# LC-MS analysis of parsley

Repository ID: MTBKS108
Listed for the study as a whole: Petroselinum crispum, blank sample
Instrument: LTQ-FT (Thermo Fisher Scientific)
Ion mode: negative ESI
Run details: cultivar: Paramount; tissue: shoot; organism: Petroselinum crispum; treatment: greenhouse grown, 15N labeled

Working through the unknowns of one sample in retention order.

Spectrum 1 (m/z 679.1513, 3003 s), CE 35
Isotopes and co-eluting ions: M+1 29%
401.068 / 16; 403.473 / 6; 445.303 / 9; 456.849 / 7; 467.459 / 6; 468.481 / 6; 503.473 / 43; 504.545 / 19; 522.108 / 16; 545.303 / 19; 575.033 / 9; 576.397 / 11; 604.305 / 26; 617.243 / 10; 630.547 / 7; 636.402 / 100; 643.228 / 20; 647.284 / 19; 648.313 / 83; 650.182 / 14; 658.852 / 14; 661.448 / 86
Tentative composition C30H31O18-. This scan alone may not settle the call. Much of the strong signal is not assigned to this ion.

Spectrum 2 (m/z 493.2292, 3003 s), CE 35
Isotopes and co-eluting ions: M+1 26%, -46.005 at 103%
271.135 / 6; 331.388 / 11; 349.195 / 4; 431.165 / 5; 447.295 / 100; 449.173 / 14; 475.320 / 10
Tentative composition C22H37O12-. This scan alone may not settle the call. Much of the strong signal is not assigned to this ion.

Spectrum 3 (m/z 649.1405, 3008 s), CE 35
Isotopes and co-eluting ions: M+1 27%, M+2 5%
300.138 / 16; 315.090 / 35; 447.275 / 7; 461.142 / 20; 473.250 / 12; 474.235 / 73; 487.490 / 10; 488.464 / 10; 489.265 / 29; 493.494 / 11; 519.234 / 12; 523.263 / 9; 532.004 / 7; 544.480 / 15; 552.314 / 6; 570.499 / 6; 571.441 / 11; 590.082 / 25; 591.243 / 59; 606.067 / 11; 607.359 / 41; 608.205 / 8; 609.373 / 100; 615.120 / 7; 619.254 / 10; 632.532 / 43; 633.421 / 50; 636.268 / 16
Tentative composition C29H29O17-. Much of the strong signal is not assigned to this ion.

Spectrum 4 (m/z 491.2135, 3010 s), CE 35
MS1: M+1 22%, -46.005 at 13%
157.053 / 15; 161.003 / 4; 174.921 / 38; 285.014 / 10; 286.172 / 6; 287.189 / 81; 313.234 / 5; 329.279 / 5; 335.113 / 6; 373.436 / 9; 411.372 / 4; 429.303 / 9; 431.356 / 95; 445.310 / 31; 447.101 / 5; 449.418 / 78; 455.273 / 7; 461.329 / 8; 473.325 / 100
Tentative composition C22H35O12-. Much of the strong signal is not assigned to this ion.

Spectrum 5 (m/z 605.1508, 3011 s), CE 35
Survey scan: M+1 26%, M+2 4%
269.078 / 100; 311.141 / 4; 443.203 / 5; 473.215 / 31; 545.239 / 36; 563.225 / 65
Tentative composition C28H29O15-. This scan alone may not settle the call. Much of the strong signal is not assigned to this ion.

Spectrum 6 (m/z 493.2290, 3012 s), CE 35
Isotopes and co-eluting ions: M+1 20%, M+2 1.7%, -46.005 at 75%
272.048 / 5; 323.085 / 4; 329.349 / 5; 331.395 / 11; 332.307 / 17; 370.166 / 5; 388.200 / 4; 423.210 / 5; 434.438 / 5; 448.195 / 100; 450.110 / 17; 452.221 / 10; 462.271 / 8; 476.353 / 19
Tentative composition C22H37O12-. This scan alone may not settle the call. Estimated probability 0.83.
Annotated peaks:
- 448.195 C20H32O11-•

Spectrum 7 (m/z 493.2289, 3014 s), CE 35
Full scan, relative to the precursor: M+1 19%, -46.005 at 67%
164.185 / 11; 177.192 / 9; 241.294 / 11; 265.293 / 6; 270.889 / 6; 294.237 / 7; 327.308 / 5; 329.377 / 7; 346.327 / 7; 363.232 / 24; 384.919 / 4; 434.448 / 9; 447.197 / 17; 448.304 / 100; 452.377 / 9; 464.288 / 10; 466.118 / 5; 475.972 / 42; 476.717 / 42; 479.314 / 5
Tentative composition C22H37O12-. This scan alone may not settle the call. Much of the strong signal is not assigned to this ion.

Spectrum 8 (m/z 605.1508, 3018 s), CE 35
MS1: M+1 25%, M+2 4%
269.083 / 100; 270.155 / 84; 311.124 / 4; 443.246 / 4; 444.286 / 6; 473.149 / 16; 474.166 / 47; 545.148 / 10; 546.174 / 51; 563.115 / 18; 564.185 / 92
Tentative composition C28H29O15-. This scan alone may not settle the call. Much of the strong signal is not assigned to this ion.

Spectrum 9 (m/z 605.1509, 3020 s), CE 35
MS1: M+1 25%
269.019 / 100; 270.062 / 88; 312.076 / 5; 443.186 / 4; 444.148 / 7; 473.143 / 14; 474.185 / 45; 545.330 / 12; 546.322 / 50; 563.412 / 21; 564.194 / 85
Tentative composition C28H29O15-. This scan alone may not settle the call. Much of the strong signal is not assigned to this ion.

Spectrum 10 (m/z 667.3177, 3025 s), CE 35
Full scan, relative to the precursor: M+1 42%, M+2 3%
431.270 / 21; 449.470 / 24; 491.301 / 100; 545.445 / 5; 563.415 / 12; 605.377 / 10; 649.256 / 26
Candidate ion formulas, none certain: C34H53O9P2- (41% of fragment height).

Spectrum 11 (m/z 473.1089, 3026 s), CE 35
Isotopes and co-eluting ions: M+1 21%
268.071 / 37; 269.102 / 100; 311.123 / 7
Tentative composition C23H21O11-. Possibly formed in the source.

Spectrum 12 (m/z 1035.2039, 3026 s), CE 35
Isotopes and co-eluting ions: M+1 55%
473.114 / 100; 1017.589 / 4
Tentative composition C48H43O26-. Estimated probability 0.84.
Annotated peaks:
- 473.114 C16H25O16-

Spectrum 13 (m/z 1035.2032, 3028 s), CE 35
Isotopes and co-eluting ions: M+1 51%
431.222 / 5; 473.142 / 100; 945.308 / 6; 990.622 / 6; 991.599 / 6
Tentative composition C48H43O26-. Estimated probability 0.88.
Annotated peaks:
- 431.222 C28H31O4-
- 473.142 C31H21O5-

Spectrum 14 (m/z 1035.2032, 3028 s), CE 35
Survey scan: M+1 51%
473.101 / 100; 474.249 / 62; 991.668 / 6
Tentative composition C48H43O26-. Estimated probability 0.81.
Annotated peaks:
- 473.101 C12H25O19-

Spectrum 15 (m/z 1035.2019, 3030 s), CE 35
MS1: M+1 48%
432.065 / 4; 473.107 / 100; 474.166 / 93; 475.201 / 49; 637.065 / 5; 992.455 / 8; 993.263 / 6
Tentative composition C48H43O26-. This scan alone may not settle the call.

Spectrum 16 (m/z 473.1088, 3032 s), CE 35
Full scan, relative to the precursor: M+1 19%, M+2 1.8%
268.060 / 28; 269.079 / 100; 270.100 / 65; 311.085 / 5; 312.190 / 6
Tentative composition C23H21O11-. Possibly formed in the source. Much of the strong signal is not assigned to this ion.

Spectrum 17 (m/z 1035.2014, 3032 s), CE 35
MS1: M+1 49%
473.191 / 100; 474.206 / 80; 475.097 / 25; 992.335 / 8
Composition C48H43O26-; not identified further. This scan alone may not settle the call. Estimated probability 0.93.
Annotated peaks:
- 473.191 C36H25O-
- 474.206 C29H30O6-•

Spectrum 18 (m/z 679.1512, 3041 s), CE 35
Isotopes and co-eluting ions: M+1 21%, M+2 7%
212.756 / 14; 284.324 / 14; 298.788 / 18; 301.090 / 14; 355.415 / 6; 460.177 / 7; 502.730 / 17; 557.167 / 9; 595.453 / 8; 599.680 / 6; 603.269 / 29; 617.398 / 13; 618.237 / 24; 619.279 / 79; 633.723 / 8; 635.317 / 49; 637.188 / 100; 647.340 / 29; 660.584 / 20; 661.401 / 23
Tentative composition C30H31O18-. This scan alone may not settle the call. Much of the strong signal is not assigned to this ion.

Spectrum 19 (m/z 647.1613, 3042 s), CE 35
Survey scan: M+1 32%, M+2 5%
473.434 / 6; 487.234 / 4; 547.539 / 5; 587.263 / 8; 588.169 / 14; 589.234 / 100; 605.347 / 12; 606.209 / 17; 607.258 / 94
Tentative composition C30H31O16-. This scan alone may not settle the call. Much of the strong signal is not assigned to this ion.
